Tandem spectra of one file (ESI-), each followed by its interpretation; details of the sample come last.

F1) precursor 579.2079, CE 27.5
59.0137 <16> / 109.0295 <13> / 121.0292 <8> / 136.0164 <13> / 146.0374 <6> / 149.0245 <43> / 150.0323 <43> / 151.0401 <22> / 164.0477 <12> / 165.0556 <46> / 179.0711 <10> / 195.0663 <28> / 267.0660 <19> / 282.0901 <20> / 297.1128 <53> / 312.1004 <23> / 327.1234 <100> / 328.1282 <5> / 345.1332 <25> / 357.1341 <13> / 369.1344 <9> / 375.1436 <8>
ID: Likely formula C28H36O13 ([M-H]-, ion C28H35O13-).
Assigned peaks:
- 369.1344 C21H21O6-
- 312.1004 C18H16O5-•
- 282.0901 C17H14O4-•
- 267.0660 C16H11O4-
- 195.0663 C10H11O4-
- 179.0711 C10H11O3-
- 165.0556 C9H9O3-
- 164.0477 C9H8O3-•
- 151.0401 C8H7O3-
- 150.0323 C8H6O3-•
- 149.0245 C8H5O3-
- 136.0164 C7H4O3-•
- 121.0292 C7H5O2-
- 109.0295 C6H5O2-
- 59.0137 C2H3O2-

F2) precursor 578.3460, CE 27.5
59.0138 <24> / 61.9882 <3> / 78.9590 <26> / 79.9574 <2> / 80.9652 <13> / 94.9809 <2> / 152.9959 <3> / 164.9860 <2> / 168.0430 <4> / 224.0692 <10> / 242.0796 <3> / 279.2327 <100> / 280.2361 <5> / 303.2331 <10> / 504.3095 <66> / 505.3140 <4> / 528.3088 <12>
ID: Likely the lipid LPC 18:2 (C26H50NO7P, [M+CH3COO]-).
Assigned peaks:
- 504.3095 C25H47NO7P- (loss of C3H6O2)
- 303.2331 C20H31O2-
- 279.2327 C18H31O2-
- 224.0692 C7H15NO5P-
- 78.9590 O3P-
- 59.0138 C2H3O2-

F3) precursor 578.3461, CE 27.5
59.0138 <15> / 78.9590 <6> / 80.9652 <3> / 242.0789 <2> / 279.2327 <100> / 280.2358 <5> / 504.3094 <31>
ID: A weak lead: LPC 18:2, C26H50NO7P, [M+CH3COO]-.
Assigned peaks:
- 504.3094 C25H47NO7P- (loss of C3H6O2)
- 279.2327 C18H31O2-
- 78.9590 O3P-
- 59.0138 C2H3O2-

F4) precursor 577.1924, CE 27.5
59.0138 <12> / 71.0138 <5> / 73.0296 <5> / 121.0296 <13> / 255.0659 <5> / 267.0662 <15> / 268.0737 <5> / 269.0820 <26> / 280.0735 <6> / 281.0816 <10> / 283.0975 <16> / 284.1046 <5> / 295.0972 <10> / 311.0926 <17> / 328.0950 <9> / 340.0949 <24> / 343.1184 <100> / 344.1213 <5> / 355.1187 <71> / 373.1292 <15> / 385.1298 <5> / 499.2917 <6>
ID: Likely formula C28H34O13 ([M-H]-, ion C28H33O13-).
Assigned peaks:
- 385.1298 C21H21O7-
- 373.1292 C20H21O7-
- 355.1187 C20H19O6-
- 311.0926 C18H15O5-
- 283.0975 C17H15O4-
- 269.0820 C16H13O4-
- 267.0662 C16H11O4-
- 255.0659 C15H11O4-
- 121.0296 C7H5O2-
- 73.0296 C3H5O2-
- 71.0138 C3H3O2-
- 59.0138 C2H3O2-

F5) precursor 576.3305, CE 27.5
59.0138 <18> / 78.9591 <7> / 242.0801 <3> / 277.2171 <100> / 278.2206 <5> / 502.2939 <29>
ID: Likely formula C26H48NO7P ([M+CH3COO]-, ion C28H51NO9P-). Likely class: Glycerophospholipids.
Assigned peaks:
- 502.2939 C25H45NO7P- (loss of C3H6O2)
- 277.2171 C18H29O2-
- 78.9591 O3P-
- 59.0138 C2H3O2-

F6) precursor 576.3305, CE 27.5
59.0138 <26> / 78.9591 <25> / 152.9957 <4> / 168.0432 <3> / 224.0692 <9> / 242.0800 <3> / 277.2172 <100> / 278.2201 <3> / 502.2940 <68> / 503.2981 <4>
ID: Likely formula C26H48NO7P ([M+CH3COO]-, ion C28H51NO9P-). Likely class: Glycerophospholipids.
Assigned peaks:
- 502.2940 C25H45NO7P- (loss of C3H6O2)
- 277.2172 C18H29O2-
- 224.0692 C7H15NO5P-
- 78.9591 O3P-
- 59.0138 C2H3O2-

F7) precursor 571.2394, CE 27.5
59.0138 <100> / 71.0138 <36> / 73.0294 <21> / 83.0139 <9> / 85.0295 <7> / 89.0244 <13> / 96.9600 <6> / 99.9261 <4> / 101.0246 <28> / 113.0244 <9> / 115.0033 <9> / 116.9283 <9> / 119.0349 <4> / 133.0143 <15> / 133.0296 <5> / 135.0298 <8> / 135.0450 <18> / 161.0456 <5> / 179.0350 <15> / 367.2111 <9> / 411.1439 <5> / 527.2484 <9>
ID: Tentative composition C27H39O13-.
Assigned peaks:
- 179.0350 C9H7O4-
- 161.0456 C6H9O5-
- 135.0450 C8H7O2-
- 135.0298 C4H7O5-
- 133.0296 C8H5O2-
- 133.0143 C4H5O5-
- 119.0349 C4H7O4-
- 115.0033 C4H3O4-
- 113.0244 C5H5O3-
- 101.0246 C4H5O3-
- 89.0244 C3H5O3-
- 85.0295 C4H5O2-
- 83.0139 C4H3O2-
- 73.0294 C3H5O2-
- 71.0138 C3H3O2-
- 59.0138 C2H3O2-

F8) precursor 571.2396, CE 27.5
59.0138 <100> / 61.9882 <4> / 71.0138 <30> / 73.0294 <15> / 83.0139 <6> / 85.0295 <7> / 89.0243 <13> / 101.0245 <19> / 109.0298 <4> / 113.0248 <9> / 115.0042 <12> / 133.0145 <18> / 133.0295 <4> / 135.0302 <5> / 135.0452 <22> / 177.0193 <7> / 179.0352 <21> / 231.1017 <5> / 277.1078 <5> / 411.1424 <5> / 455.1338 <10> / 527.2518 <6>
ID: Tentative composition C27H39O13-.
Assigned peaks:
- 527.2518 C26H39O11- (loss of CO2)
- 277.1078 C15H17O5-
- 179.0352 C9H7O4-
- 177.0193 C9H5O4-
- 135.0452 C8H7O2-
- 135.0302 C4H7O5-
- 133.0295 C8H5O2-
- 133.0145 C4H5O5-
- 115.0042 C4H3O4-
- 113.0248 C5H5O3-
- 109.0298 C6H5O2-
- 101.0245 C4H5O3-
- 89.0243 C3H5O3-
- 85.0295 C4H5O2-
- 83.0139 C4H3O2-
- 73.0294 C3H5O2-
- 71.0138 C3H3O2-
- 59.0138 C2H3O2-

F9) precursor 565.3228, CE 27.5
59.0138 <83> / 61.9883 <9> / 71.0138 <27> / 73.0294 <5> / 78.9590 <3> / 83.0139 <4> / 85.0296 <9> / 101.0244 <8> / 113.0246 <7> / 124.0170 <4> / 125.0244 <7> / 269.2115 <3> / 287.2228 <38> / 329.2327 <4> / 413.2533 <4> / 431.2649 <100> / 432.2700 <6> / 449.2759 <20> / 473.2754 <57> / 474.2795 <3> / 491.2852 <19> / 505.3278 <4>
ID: Low-mass fragments fit 125.0244 C6H5O3-, 113.0246 C5H5O3-, 101.0244 C4H5O3-, 85.0296 C4H5O2-, 71.0138 C3H3O2-, 59.0138 C2H3O2-.

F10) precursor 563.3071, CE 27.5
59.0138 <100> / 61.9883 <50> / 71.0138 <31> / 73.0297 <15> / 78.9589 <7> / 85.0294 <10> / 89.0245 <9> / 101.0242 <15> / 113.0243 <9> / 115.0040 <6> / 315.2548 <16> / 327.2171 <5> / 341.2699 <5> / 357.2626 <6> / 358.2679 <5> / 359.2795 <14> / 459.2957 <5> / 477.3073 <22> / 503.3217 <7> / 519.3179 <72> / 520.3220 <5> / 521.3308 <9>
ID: Tentative composition C27H47O12-.
Assigned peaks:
- 519.3179 C26H47O10- (loss of CO2)
- 477.3073 C24H45O9- (loss of C3H2O3)
- 341.2699 C20H37O4-
- 315.2548 C18H35O4-
- 115.0040 C4H3O4-
- 113.0243 C5H5O3-
- 101.0242 C4H5O3-
- 89.0245 C3H5O3-
- 85.0294 C4H5O2-
- 73.0297 C3H5O2-
- 71.0138 C3H3O2-
- 59.0138 C2H3O2-

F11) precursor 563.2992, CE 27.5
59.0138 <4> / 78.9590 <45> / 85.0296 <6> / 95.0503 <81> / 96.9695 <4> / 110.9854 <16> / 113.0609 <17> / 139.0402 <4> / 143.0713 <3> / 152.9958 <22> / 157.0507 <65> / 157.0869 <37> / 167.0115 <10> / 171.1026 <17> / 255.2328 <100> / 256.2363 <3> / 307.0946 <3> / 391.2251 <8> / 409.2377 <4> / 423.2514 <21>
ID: Likely formula C27H49O10P ([M-H]-, ion C27H48O10P-).
Possible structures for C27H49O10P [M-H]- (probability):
- CCCCCCCCCc1ccccc1OCCOCCOCCOCCOCCOCCOP(=O)(O)O: 0.30
- not listed: 0.70
Assigned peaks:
- 423.2514 C20H40O7P-
- 409.2377 C19H38O7P-
- 255.2328 C16H31O2-
- 171.1026 C9H15O3-
- 167.0115 C4H8O5P-
- 157.0869 C8H13O3-
- 157.0507 C7H9O4-
- 152.9958 C3H6O5P-
- 113.0609 C6H9O2-
- 110.9854 CH4O4P-
- 96.9695 H2O4P-
- 95.0503 C6H7O-
- 85.0296 C4H5O2-
- 78.9590 O3P-

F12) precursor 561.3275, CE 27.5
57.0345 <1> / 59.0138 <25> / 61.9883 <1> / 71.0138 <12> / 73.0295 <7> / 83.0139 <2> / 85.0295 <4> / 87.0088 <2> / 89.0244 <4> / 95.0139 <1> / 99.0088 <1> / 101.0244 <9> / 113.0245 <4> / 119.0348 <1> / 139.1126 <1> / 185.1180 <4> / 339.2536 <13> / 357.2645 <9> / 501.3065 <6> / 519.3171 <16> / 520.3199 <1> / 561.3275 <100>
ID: Losses from the precursor: C2H2O to 519.3171, C2H4O2 to 501.3065. Low-mass fragments fit 113.0245 C5H5O3-, 101.0244 C4H5O3-, 89.0244 C3H5O3-, 87.0088 C3H3O3-, 85.0295 C4H5O2-, 83.0139 C4H3O2-, 73.0295 C3H5O2-, 71.0138 C3H3O2-, 59.0138 C2H3O2-. Possible markers: 89.0244 (lactate).

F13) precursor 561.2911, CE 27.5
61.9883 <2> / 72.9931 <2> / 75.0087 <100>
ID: Tentative composition C27H45O12-.
Assigned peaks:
- 75.0087 C2H3O3-

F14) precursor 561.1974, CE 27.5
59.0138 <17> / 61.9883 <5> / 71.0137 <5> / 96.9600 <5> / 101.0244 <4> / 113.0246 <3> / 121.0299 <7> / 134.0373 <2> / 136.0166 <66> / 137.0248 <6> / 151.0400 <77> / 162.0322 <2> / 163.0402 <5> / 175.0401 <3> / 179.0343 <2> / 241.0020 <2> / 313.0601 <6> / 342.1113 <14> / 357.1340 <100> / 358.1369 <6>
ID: Composition C28H33O12-; not identified further. Likely class: Lignan glycosides.
Assigned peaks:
- 342.1113 C19H18O6-•
- 163.0402 C9H7O3-
- 151.0400 C8H7O3-
- 137.0248 C7H5O3-
- 136.0166 C7H4O3-•
- 121.0299 C7H5O2-
- 71.0137 C3H3O2-
- 59.0138 C2H3O2-

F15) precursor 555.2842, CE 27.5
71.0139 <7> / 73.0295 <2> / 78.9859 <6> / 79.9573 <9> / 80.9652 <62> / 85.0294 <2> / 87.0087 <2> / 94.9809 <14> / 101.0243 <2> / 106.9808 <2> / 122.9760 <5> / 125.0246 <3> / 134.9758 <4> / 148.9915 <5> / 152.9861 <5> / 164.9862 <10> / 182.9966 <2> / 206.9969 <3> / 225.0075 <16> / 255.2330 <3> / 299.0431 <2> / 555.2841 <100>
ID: A weak lead: SQMG 16:0, C25H48O11S, [M-H]-.
Assigned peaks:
- 555.2841 C25H47O11S- precursor
- 255.2330 C16H31O2-
- 225.0075 C6H9O7S-
- 206.9969 C6H7O6S-
- 164.9862 C4H5O5S-
- 152.9861 C3H5O5S-
- 148.9915 C4H5O4S-
- 134.9758 C3H3O4S-
- 125.0246 C6H5O3-
- 122.9760 C2H3O4S-
- 94.9809 CH3O3S-
- 80.9652 HO3S-
- 78.9859 CH3O2S-
- 71.0139 C3H3O2-

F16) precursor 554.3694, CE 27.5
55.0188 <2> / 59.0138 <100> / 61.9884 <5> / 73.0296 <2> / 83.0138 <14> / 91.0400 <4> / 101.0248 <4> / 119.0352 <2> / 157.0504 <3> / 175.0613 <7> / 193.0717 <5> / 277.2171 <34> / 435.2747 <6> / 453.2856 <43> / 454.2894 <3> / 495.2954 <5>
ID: Low-mass fragments fit 83.0138 C4H3O2-, 59.0138 C2H3O2-.

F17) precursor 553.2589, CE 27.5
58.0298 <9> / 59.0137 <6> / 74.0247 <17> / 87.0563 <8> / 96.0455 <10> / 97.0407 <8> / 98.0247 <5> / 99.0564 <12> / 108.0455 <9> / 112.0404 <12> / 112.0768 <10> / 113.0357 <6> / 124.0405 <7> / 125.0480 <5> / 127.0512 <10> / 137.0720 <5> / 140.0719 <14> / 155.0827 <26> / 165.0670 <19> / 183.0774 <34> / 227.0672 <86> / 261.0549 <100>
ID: Tentative formulas, best first: C27H41N2O8S- (100% of fragment height). Top candidate: [M-H]- of C27H42N2O8S. If C27H41N2O8S-: peaks explained: 261.0549 C9H13N2O5S-, 227.0672 C9H11N2O5-, 183.0774 C8H11N2O3-, 165.0670 C8H9N2O2-, 155.0827 C7H11N2O2-, 140.0719 C7H10NO2-, 137.0720 C7H9N2O-, 127.0512 C5H7N2O2-, 124.0405 C6H6NO2-, 113.0357 C4H5N2O2-, 112.0768 C6H10NO-, 112.0404 C5H6NO2-, 108.0455 C6H6NO-, 99.0564 C4H7N2O-, 98.0247 C4H4NO2-, 97.0407 C4H5N2O-, 96.0455 C5H6NO-, 87.0563 C3H7N2O-, 74.0247 C2H4NO2-, 59.0137 C2H3O2-, 58.0298 C2H4NO-.

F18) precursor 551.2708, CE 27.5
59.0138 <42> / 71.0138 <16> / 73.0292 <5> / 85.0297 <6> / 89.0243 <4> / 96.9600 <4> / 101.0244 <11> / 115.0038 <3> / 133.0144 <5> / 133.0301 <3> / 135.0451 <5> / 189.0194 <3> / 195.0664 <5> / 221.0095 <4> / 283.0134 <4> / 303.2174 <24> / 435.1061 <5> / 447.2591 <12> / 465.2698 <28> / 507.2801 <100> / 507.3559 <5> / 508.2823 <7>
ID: Likely formula C25H44O13 ([M-H]-, ion C25H43O13-).

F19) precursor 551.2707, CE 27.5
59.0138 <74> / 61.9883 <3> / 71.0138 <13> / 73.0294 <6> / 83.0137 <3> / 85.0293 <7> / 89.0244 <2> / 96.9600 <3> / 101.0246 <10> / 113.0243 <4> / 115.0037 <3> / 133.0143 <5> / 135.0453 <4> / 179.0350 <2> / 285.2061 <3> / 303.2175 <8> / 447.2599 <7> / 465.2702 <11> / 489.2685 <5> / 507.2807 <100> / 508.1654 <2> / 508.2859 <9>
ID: Likely formula C25H44O13 ([M-H]-, ion C25H43O13-).
Assigned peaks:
- 507.2807 C24H43O11- (loss of CO2)
- 465.2702 C22H41O10- (loss of C3H2O3)
- 447.2599 C22H39O9-
- 303.2175 C16H31O5-
- 133.0143 C4H5O5-
- 113.0243 C5H5O3-
- 101.0246 C4H5O3-
- 85.0293 C4H5O2-
- 73.0294 C3H5O2-
- 71.0138 C3H3O2-
- 59.0138 C2H3O2-

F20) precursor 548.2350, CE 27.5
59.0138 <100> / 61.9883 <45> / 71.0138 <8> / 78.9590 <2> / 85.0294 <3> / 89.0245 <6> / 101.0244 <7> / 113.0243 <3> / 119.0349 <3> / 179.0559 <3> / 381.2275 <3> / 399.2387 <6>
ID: Tentative composition C24H38NO13-.
Assigned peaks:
- 399.2387 C21H35O7-
- 101.0244 C4H5O3-
- 89.0245 C3H5O3-
- 71.0138 C3H3O2-
- 59.0138 C2H3O2-

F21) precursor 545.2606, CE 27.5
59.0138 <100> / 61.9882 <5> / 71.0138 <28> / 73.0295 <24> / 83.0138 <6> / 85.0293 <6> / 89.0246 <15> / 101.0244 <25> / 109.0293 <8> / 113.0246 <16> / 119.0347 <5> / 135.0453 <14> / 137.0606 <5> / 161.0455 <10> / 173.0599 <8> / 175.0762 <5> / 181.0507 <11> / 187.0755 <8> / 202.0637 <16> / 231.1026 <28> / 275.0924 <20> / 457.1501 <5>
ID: Tentative composition C26H41O12-.
Assigned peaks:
- 275.0924 C15H15O5-
- 231.1026 C14H15O3-
- 202.0637 C12H10O3-•
- 181.0507 C9H9O4-
- 175.0762 C11H11O2-
- 161.0455 C6H9O5-
- 137.0606 C8H9O2-
- 135.0453 C8H7O2-
- 119.0347 C4H7O4-
- 113.0246 C5H5O3-
- 109.0293 C6H5O2-
- 101.0244 C4H5O3-
- 89.0246 C3H5O3-
- 85.0293 C4H5O2-
- 83.0138 C4H3O2-
- 73.0295 C3H5O2-
- 71.0138 C3H3O2-
- 59.0138 C2H3O2-

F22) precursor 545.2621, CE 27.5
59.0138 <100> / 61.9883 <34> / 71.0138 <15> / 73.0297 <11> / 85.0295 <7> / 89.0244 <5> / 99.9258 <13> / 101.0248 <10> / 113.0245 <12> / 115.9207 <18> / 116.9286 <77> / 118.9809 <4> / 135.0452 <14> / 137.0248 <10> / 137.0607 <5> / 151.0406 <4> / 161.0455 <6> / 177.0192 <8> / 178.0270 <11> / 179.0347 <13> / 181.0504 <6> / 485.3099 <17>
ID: Low-mass fragments fit 113.0245 C5H5O3-, 101.0248 C4H5O3-, 89.0244 C3H5O3-, 85.0295 C4H5O2-, 73.0297 C3H5O2-, 71.0138 C3H3O2-, 59.0138 C2H3O2-.

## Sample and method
Source given for the study: Adiantum capillus-veneris
Instrument: Q Exactive
Study: Reference metabolome of Adiantum capillus-veneris, several tissues, redundant spectra removed
